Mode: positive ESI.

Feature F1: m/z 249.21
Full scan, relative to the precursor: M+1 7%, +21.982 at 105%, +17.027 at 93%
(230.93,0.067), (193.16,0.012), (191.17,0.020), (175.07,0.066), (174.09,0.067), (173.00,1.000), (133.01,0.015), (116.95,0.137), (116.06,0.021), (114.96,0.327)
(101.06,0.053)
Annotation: Likely inorganic or metal-containing ion. This scan alone may not settle the call. Estimated probability 0.78. Elutes at 2708 s. Collision energy 35.

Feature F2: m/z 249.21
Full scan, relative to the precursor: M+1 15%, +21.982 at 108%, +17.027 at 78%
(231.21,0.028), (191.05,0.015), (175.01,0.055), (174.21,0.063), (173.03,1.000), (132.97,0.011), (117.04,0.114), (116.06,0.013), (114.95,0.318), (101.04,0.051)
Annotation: Likely inorganic or metal-containing ion. This scan alone may not settle the call. Estimated probability 0.78. Elutes at 2709 s. Collision energy 35.

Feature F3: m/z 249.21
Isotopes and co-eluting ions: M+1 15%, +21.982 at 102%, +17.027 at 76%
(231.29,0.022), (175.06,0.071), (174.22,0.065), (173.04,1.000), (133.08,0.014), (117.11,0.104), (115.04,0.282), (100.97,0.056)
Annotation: Likely inorganic or metal-containing ion. This scan alone may not settle the call. Estimated probability 0.78. Elutes at 2710 s. Collision energy 35.

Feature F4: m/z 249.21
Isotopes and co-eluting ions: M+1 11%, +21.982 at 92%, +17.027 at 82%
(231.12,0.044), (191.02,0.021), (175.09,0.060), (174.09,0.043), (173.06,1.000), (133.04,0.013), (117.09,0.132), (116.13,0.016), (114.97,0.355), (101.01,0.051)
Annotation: Likely inorganic or metal-containing ion. This scan alone may not settle the call. Estimated probability 0.78. Elutes at 2713 s. Collision energy 35.

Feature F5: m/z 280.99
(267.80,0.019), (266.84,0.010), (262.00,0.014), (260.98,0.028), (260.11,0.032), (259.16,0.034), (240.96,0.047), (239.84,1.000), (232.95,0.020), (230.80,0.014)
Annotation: Likely inorganic or metal-containing ion. Estimated probability 0.65. The spectrum may be mixed. Elutes at 3012 s. Collision energy 35.

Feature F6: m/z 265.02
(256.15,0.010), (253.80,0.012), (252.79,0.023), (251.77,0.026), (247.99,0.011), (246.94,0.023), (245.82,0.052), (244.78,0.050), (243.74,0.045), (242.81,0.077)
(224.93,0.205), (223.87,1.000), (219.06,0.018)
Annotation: Likely inorganic or metal-containing ion. Estimated probability 0.65. Elutes at 3016 s. Collision energy 35.

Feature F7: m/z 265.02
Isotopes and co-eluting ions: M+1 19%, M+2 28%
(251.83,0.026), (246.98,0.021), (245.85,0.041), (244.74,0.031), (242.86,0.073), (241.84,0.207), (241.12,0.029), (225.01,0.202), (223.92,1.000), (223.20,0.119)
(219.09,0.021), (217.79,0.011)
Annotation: Likely inorganic or metal-containing ion. Estimated probability 0.65. Elutes at 3017 s. Collision energy 35.

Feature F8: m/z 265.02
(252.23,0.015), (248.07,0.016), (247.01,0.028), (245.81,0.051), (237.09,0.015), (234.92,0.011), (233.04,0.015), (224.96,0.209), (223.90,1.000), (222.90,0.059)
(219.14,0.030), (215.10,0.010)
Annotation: Likely inorganic or metal-containing ion. Estimated probability 0.65. Elutes at 3019 s. Collision energy 35.

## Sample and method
Listed for the study as a whole: Lotus japonicus, blank sample
MS platform: LTQ-FT (Thermo Fisher Scientific)
Sample metadata: ecotype: MG-20; tissue: flower; organism: Lotus japonicus
Title: Lotus japonicus flower metabolite analysis
